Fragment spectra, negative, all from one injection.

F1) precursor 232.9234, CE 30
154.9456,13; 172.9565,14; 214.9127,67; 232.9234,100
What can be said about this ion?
Likely inorganic or metal-containing ion. Eluted at 123 s.

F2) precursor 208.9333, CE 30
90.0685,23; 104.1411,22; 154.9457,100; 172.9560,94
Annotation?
C7H4Cl3O-; most likely C7H5Cl3O as [M-H]-. No structure assigned. Eluted at 122 s.
Annotated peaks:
  172.9560 = C7H3Cl2O- loss of HCl

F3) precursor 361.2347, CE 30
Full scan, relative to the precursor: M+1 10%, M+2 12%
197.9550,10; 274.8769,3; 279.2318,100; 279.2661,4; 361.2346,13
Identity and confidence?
Candidate ion formulas, none certain: C22H33O4- 0.16. Eluted at 123 s.

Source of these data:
Sample origin: Homo sapiens
Acquired on: Thermo Q Exactive Plus Orbitrap
Time: time point 8
Method: CSH, negative mode
Material: jejunum lumen supernatant
Run details: factor: Time point 8
Data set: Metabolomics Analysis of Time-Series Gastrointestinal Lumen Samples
